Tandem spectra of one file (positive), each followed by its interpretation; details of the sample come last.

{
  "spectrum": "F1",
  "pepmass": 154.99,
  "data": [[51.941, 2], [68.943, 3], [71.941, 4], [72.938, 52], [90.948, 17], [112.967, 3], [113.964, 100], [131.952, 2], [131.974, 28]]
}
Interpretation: Reads as inorganic or metal-containing ion. (p = 0.80). RT = 6.5 min

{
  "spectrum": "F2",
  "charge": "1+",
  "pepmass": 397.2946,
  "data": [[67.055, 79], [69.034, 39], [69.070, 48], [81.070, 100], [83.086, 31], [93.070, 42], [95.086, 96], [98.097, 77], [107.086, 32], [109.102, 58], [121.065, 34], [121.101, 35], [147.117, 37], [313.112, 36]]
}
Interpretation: Low-mass fragments fit 147.117 C11H15+, 121.065 C8H9O+, 109.102 C8H13+, 107.086 C8H11+, 98.097 C6H12N+, 95.086 C7H11+, 93.070 C7H9+, 83.086 C6H11+, 81.070 C6H9+, 69.070 C5H9+, 69.034 C4H5O+, 67.055 C5H7+. RT = 6.5 min

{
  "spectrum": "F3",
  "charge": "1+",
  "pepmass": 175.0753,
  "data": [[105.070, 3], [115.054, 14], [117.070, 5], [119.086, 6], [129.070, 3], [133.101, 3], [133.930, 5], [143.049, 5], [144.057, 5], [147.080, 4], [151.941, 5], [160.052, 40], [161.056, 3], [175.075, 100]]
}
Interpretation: Low-mass fragments fit 143.049 C10H7O+, 129.070 C10H9+, 119.086 C9H11+, 117.070 C9H9+, 115.054 C9H7+, 105.070 C8H9+. RT = 6.5 min

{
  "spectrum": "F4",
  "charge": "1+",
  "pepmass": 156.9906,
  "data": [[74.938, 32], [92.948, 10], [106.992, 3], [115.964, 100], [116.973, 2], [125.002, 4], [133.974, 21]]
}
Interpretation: Reads as inorganic or metal-containing ion. (p = 0.80). RT = 6.4 min

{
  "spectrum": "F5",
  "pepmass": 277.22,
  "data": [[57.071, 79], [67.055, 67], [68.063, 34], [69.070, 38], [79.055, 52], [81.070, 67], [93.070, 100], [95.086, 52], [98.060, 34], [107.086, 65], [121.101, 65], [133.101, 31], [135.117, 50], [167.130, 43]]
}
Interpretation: Low-mass fragments fit 69.070 C5H9+, 67.055 C5H7+, 57.071 C4H9+. RT = 6.4 min

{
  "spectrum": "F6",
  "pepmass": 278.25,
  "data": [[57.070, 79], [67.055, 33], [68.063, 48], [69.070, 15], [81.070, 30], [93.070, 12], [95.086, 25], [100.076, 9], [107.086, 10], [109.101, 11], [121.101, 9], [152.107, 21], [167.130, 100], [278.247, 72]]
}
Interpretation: Low-mass fragments fit 95.086 C7H11+, 93.070 C7H9+, 81.070 C6H9+, 69.070 C5H9+, 67.055 C5H7+, 57.070 C4H9+. RT = 6.4 min

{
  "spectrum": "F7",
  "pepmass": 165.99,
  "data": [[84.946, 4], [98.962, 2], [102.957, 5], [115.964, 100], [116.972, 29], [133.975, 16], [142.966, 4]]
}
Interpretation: Reads as inorganic or metal-containing ion. (p = 0.80). RT = 6.6 min

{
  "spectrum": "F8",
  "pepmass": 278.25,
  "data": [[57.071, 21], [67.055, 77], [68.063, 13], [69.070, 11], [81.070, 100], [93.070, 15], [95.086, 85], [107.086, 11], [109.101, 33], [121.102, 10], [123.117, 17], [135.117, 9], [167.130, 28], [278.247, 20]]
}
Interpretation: Low-mass fragments fit 123.117 C9H15+, 109.101 C8H13+, 107.086 C8H11+, 95.086 C7H11+, 93.070 C7H9+, 81.070 C6H9+, 69.070 C5H9+, 67.055 C5H7+, 57.071 C4H9+. RT = 6.6 min

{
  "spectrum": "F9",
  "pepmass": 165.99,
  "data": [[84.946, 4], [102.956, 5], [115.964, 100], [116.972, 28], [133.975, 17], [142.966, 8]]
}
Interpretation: Reads as inorganic or metal-containing ion. (p = 0.80). RT = 6.4 min

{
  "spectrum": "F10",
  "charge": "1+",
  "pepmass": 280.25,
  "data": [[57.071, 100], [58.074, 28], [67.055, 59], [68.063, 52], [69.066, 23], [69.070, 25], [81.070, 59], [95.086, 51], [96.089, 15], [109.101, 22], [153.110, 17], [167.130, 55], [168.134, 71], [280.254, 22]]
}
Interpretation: Low-mass fragments fit 69.070 C5H9+, 67.055 C5H7+, 57.071 C4H9+. RT = 6.5 min

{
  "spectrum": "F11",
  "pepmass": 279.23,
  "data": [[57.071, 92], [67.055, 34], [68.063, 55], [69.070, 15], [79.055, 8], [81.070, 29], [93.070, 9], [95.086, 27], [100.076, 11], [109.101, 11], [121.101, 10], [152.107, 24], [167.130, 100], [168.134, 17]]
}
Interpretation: Low-mass fragments fit 79.055 C6H7+, 69.070 C5H9+, 67.055 C5H7+, 57.071 C4H9+. RT = 6.4 min

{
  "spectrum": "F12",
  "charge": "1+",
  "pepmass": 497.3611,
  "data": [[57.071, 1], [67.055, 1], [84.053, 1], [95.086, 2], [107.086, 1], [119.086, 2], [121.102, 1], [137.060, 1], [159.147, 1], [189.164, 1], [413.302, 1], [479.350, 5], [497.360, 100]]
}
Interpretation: Low-mass fragments fit 119.086 C9H11+, 107.086 C8H11+, 95.086 C7H11+, 67.055 C5H7+, 57.071 C4H9+. RT = 6.5 min

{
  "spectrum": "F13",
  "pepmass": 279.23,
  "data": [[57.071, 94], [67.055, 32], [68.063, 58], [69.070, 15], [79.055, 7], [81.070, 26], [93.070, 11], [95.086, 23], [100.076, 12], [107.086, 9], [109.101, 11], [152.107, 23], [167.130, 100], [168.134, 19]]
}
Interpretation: Low-mass fragments fit 107.086 C8H11+, 79.055 C6H7+, 69.070 C5H9+, 67.055 C5H7+, 57.071 C4H9+. RT = 6.5 min

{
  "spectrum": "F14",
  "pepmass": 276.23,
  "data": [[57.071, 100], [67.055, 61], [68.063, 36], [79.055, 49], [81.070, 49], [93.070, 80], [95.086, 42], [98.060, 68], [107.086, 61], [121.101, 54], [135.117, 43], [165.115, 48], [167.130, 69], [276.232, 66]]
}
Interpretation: Low-mass fragments fit 98.060 C5H8NO+, 95.086 C7H11+, 81.070 C6H9+, 67.055 C5H7+, 57.071 C4H9+. RT = 6.4 min

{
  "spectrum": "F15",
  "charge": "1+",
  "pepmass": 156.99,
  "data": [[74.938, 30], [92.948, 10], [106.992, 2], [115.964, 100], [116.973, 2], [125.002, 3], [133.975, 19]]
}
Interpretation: Reads as inorganic or metal-containing ion. (p = 0.80). RT = 6.5 min

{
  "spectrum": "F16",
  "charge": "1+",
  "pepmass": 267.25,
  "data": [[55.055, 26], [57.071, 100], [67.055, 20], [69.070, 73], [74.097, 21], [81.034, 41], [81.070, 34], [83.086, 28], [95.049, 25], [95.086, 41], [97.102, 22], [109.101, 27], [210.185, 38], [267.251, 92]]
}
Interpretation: Low-mass fragments fit 67.055 C5H7+, 57.071 C4H9+, 55.055 C4H7+. RT = 6.5 min

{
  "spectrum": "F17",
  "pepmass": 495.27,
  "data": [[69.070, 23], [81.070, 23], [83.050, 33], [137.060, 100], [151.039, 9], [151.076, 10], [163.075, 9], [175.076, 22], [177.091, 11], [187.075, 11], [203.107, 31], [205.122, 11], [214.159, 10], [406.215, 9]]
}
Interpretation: Low-mass fragments fit 151.076 C9H11O2+, 83.050 C5H7O+, 81.070 C6H9+, 69.070 C5H9+. RT = 6.5 min

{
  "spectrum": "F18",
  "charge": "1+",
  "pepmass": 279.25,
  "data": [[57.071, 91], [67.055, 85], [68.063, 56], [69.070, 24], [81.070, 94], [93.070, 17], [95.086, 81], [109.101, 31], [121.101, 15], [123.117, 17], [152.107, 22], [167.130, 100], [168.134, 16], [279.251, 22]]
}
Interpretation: A weak lead: FA 14:3 amide of isobutylamine, C18H31NO, [M+H]+. What was isolated is the M+1 isotope of that ion. (p = 0.54). RT = 6.5 min

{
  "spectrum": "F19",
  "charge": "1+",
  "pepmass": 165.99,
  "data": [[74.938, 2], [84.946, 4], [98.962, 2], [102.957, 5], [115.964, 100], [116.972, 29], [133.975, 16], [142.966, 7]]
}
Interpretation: Reads as inorganic or metal-containing ion. (p = 0.80). RT = 6.5 min

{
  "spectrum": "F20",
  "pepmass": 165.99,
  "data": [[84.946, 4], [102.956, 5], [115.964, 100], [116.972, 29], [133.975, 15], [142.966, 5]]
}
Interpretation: Reads as inorganic or metal-containing ion. (p = 0.80). RT = 6.5 min

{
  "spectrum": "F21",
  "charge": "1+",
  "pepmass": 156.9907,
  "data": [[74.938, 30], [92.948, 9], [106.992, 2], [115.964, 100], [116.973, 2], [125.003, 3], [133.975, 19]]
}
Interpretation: Reads as inorganic or metal-containing ion. (p = 0.80). RT = 6.5 min

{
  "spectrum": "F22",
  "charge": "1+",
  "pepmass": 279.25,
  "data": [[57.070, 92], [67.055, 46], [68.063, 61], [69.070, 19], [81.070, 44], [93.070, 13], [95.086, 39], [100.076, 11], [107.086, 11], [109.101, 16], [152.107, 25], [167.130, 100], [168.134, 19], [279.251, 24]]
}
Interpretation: A weak lead: FA 14:3 amide of isobutylamine, C18H31NO, [M+H]+. What was isolated is the M+1 isotope of that ion. (p = 0.57). RT = 6.4 min

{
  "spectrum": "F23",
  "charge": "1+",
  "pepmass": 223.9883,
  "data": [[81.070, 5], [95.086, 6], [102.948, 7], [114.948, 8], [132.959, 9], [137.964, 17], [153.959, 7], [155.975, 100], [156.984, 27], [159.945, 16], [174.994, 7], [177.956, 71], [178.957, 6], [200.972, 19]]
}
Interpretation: Reads as inorganic or metal-containing ion. (p = 0.80). RT = 6.5 min

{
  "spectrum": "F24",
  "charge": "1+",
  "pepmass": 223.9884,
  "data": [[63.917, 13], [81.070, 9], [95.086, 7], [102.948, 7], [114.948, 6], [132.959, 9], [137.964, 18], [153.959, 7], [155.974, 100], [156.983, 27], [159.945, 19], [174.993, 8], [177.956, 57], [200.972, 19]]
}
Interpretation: Reads as inorganic or metal-containing ion. (p = 0.80). RT = 6.4 min

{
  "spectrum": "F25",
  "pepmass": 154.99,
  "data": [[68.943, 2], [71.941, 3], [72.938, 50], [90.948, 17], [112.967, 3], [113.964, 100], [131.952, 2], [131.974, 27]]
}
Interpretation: Reads as inorganic or metal-containing ion. (p = 0.80). RT = 6.4 min

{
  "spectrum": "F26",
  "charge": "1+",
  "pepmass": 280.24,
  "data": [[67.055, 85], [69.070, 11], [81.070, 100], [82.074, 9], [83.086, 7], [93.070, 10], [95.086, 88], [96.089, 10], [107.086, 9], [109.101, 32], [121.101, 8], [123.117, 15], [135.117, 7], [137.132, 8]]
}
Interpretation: Low-mass fragments fit 137.132 C10H17+, 135.117 C10H15+, 123.117 C9H15+, 109.101 C8H13+, 107.086 C8H11+, 95.086 C7H11+, 93.070 C7H9+, 83.086 C6H11+, 81.070 C6H9+, 69.070 C5H9+, 67.055 C5H7+. RT = 6.6 min

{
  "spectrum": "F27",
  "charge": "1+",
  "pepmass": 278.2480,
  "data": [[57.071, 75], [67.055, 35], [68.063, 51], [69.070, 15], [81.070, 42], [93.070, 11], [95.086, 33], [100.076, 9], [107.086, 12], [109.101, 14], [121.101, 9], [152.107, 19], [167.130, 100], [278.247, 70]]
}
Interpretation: Low-mass fragments fit 109.101 C8H13+, 107.086 C8H11+, 100.076 C5H10NO+, 95.086 C7H11+, 93.070 C7H9+, 81.070 C6H9+, 69.070 C5H9+, 67.055 C5H7+, 57.071 C4H9+. RT = 6.5 min

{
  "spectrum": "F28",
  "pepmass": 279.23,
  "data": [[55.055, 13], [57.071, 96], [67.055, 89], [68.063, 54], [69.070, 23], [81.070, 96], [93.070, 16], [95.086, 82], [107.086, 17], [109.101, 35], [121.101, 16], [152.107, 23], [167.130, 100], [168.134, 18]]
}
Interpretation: Low-mass fragments fit 109.101 C8H13+, 69.070 C5H9+, 67.055 C5H7+, 57.071 C4H9+, 55.055 C4H7+. RT = 6.5 min

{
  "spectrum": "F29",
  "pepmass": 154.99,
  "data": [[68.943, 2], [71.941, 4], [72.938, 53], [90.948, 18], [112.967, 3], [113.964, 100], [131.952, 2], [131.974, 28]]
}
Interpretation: Reads as inorganic or metal-containing ion. (p = 0.80). RT = 6.5 min

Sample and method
Organism or sample type: Euphorbiaceae
Instrument: Q-Exactive Plus
Preparation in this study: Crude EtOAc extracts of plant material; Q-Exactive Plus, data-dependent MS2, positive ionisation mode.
Extract: ethyl acetate
Setting: New Caledonia
Material: plant crude extract
Method: Q-Exactive Plus, ddMS2, positive mode
Study: New Caledonian Euphorbiaceae part1
MassIVE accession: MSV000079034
